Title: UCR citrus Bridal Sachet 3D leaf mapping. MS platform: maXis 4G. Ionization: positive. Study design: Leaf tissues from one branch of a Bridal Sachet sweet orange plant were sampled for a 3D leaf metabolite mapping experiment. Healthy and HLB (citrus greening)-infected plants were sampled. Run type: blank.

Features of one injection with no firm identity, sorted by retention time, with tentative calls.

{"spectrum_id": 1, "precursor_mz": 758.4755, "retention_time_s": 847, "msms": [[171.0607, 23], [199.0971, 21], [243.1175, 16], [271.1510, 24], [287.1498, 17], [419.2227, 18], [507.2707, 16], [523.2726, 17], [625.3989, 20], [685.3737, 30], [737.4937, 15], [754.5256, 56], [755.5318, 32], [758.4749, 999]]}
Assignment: Best ion formula, uncertain: C32H72NO18+. Another ion of the same compound would help confirm this.

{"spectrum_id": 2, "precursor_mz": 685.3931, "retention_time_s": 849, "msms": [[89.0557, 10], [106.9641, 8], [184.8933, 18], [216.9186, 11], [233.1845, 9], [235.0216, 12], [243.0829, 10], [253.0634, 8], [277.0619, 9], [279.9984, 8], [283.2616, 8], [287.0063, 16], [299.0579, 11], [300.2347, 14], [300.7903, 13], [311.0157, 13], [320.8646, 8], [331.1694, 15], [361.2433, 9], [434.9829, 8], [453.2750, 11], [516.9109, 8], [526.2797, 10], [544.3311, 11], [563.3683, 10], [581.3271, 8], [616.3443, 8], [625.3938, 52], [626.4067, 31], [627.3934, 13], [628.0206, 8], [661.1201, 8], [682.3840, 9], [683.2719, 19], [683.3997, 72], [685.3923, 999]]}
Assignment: Ion formula C34H62KO11+; adduct and structure open. Another ion of the same compound would help confirm this.

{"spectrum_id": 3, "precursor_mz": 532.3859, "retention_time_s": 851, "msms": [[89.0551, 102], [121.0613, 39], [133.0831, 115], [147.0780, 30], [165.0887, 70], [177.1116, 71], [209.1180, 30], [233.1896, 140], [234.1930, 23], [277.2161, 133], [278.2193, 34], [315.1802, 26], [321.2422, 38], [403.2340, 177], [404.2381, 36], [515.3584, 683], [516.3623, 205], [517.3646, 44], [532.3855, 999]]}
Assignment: Likely CC(C)(C)CC(C)(C)c1ccc(OCCOCCOCCOCCOCCOCCOCCO)cc1 (C28H50O8, [M+NH4]+). Class: Benzene and substituted derivatives.
Candidates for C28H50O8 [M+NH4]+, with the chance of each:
CC(C)(C)CC(C)(C)c1ccc(OCCOCCOCCOCCOCCOCCOCCO)cc1 76%
CCCCCC(C)(C)c1ccc(OCCOCCOCCOCCOCCOCCOCCO)cc1 4%
something else 20%
Peak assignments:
209.1180 C12H17O3+
277.2161 C18H29O2+ (*CCOCCOc1ccc(C(C)(C)CC(C)(C)C)cc1)
403.2340 C20H35O8+ (*c1ccc(OCCOCCOCCOCCOCCOCCOCCO)cc1)
515.3584 C28H51O8+ loss of NH3
532.3855 C28H54NO8+ precursor

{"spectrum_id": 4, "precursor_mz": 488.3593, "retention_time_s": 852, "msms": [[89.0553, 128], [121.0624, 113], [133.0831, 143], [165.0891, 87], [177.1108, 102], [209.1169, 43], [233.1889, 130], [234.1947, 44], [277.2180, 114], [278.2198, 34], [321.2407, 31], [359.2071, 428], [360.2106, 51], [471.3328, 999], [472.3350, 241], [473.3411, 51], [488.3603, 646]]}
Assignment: Likely CC(C)(C)CC(C)(C)c1ccc(OCCOCCOCCOCCOCCOCCO)cc1 (C26H46O7, [M+NH4]+). Class: Benzene and substituted derivatives.
Candidates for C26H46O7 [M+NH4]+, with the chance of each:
CC(C)(C)CC(C)(C)c1ccc(OCCOCCOCCOCCOCCOCCO)cc1 77%
something else 23%
Peak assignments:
209.1169 C12H17O3+
359.2071 C18H31O7+ (*c1ccc(OCCOCCOCCOCCOCCOCCO)cc1)
471.3328 C26H47O7+ loss of NH3
488.3603 C26H50NO7+ precursor

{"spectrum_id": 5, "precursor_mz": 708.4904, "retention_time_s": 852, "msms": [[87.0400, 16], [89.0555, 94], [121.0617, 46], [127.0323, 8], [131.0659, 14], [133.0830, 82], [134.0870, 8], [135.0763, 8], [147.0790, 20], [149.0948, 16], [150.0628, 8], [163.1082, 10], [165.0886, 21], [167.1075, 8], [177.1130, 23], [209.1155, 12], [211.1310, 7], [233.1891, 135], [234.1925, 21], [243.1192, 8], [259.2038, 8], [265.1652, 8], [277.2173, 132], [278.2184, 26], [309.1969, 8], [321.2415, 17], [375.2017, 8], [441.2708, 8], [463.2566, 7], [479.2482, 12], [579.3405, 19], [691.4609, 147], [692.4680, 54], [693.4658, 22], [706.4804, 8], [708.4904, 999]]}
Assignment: Tentatively Octoxynol-11, CC(C)(C)CC(C)(C)c1ccc(OCCOCCOCCOCCOCCOCCOCCOCCOCCOCCOCCO)cc1 (C36H66O12, [M+NH4]+).
Candidates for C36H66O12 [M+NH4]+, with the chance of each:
Octoxynol-11, CC(C)(C)CC(C)(C)c1ccc(OCCOCCOCCOCCOCCOCCOCCOCCOCCOCCOCCO)cc1 51%
CCCCCCCCc1ccc(OCCOCCOCCOCCOCCOCCOCCOCCOCCOCCOCCO)cc1 11%
something else 38%
Peak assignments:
147.0790 C10H11O+
149.0948 C10H13O+
167.1075 C10H15O2+
209.1155 C12H17O3+
211.1310 C12H19O3+
259.2038 C18H27O+
265.1652 C12H25O6+
277.2173 C18H29O2+
321.2415 C20H33O3+
375.2017 C18H31O8+
441.2708 C20H41O10+
463.2566 C22H39O10+
479.2482 C22H39O11+
579.3405 C28H51O12+ loss of C8H19N
691.4609 C36H67O12+ loss of NH3
708.4904 C36H70NO12+ precursor

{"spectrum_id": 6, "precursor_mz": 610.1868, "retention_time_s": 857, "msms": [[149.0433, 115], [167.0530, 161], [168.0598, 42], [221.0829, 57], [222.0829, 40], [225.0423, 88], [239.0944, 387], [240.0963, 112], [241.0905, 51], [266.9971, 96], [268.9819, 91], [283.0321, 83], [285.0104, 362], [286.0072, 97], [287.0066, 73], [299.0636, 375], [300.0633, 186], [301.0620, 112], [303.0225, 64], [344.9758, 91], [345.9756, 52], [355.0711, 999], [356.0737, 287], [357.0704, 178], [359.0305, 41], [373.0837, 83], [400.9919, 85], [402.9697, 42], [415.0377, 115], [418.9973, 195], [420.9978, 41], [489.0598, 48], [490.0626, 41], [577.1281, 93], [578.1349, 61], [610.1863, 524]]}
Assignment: Reads as siloxane background ion. A better scan would help confirm this.

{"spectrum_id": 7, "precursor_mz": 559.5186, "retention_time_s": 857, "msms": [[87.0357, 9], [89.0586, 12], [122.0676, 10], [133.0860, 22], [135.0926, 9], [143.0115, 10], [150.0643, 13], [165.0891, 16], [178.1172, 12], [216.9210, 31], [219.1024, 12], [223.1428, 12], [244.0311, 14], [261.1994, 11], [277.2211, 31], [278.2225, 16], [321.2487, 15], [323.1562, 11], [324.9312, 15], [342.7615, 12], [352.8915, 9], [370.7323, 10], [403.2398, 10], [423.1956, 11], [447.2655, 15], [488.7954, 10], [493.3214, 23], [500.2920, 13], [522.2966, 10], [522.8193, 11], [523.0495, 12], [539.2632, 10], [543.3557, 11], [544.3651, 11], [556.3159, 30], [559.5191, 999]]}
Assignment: Best ion formula, uncertain: C34H68N2NaO2+. Another ion of the same compound would help confirm this.

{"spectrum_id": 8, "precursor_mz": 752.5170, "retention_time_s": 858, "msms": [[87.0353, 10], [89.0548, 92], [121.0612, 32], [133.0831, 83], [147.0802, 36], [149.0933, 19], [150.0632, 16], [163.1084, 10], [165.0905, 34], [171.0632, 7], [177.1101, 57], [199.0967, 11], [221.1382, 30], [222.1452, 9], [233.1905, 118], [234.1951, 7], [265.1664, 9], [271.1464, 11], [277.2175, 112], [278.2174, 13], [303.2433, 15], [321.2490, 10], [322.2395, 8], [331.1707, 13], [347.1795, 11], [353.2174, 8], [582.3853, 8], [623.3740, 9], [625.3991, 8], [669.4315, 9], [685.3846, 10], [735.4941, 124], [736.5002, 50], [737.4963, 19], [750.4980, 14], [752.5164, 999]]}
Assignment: Ion formula C38H74NO13+; adduct and structure open.
Peak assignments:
147.0802 C10H11O+
171.0632 C8H11O4+
199.0967 C10H15O4+
221.1382 C10H21O5+
271.1464 C21H19+
277.2175 C18H29O2+
322.2395 C19H32NO3+
347.1795 C27H23+
353.2174 C16H33O8+
582.3853 C28H56NO11+ loss of C10H18O2
752.5164 C38H74NO13+ precursor
